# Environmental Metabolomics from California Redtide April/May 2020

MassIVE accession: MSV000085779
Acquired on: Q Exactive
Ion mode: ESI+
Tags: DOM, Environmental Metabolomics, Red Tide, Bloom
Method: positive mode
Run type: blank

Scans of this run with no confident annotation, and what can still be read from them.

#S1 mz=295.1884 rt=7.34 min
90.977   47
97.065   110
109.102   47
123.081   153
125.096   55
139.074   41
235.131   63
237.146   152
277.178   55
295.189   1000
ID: Losses from the precursor: H2O to 277.178. Fragments with one fitting formula: 125.096 C8H13O+, 109.102 C8H13+, 97.065 C6H9O+. No formula scored well. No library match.

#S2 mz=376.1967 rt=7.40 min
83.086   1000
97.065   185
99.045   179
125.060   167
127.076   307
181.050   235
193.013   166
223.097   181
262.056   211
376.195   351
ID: Ion formula probably C17H30NO8+. Another ion of the same compound would help confirm this. Estimated probability 0.63.
Assigned peaks: m/z 83.086 C6H11+; m/z 97.065 C6H9O+; m/z 99.045 C5H7O2+; m/z 125.060 C7H9O2+; m/z 127.076 C7H11O2+; m/z 181.050 C9H9O4+; m/z 193.013 C9H5O5+; m/z 262.056 C9H12NO8+; m/z 376.195 C17H30NO8+ precursor

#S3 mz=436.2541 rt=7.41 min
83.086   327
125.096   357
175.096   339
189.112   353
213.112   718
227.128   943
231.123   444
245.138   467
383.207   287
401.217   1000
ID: Ion formula probably C20H38NO9+.
Assigned peaks: m/z 83.086 C6H11+; m/z 125.096 C8H13O+; m/z 175.096 C8H15O4+; m/z 189.112 C9H17O4+; m/z 213.112 C11H17O4+; m/z 227.128 C12H19O4+; m/z 231.123 C11H19O5+; m/z 245.138 C12H21O5+; m/z 383.207 C20H31O7+ loss of 2 H2O + NH3; m/z 401.217 C20H33O8+ loss of H2O + NH3

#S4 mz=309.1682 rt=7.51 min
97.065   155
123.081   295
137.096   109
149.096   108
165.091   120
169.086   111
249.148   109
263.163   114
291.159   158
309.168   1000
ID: Ion formula probably C15H26NaO5+. Estimated probability 0.63.
Assigned peaks: m/z 97.065 C6H9O+; m/z 149.096 C10H13O+; m/z 165.091 C10H13O2+; m/z 169.086 C9H13O3+; m/z 249.148 C13H22NaO3+ loss of C2H4O2; m/z 263.163 C14H24NaO3+ loss of CH2O2; m/z 309.168 C15H26NaO5+ precursor

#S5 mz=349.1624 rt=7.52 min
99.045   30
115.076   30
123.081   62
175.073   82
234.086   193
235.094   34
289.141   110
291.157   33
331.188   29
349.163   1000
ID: Ion C17H26NaO6+, likely [M+Na]+ of C17H26O6; structure open. Estimated probability 0.89.
Assigned peaks: m/z 99.045 C5H7O2+; m/z 115.076 C6H11O2+; m/z 175.073 C9H12NaO2+; m/z 234.086 C11H15NaO4+•; m/z 235.094 C11H16NaO4+; m/z 291.157 C15H24NaO4+ loss of C2H2O2; m/z 349.163 C17H26NaO6+ precursor

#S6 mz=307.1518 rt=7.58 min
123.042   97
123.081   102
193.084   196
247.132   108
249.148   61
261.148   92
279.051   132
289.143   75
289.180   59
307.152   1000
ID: Ion C15H24NaO5+, likely [M+Na]+ of C15H24O5; structure open. Estimated probability 0.77.
Assigned peaks: m/z 123.042 C5H8NaO2+; m/z 193.084 C9H14NaO3+; m/z 247.132 C13H20NaO3+ loss of C2H4O2; m/z 249.148 C13H22NaO3+ loss of C2H2O2; m/z 289.143 C15H22NaO4+ loss of H2O; m/z 307.152 C15H24NaO5+ precursor

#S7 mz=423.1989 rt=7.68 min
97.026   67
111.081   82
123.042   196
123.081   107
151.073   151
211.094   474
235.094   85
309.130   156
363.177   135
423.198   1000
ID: Ion C20H32NaO8+, likely [M+Na]+ of C20H32O8; structure open. Estimated probability 0.86.
Assigned peaks: m/z 97.026 C3H6NaO2+; m/z 111.081 C7H11O+; m/z 123.042 C5H8NaO2+; m/z 151.073 C7H12NaO2+; m/z 211.094 C9H16NaO4+; m/z 423.198 C20H32NaO8+ precursor

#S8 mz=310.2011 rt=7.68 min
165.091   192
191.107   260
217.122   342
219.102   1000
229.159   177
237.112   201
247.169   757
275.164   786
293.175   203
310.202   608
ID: Ion C17H28NO4+, likely [M+NH4]+ of C17H24O4; structure open. Estimated probability 0.99.
Assigned peaks: m/z 165.091 C10H13O2+; m/z 191.107 C12H15O2+; m/z 217.122 C14H17O2+ loss of C3H11NO2; m/z 229.159 C16H21O+ loss of CH7NO3; m/z 237.112 C13H17O4+ loss of C4H11N; m/z 247.169 C16H23O2+ loss of CH5NO2; m/z 275.164 C17H23O3+ loss of H2O + NH3; m/z 293.175 C17H25O4+ loss of NH3; m/z 310.202 C17H28NO4+ precursor
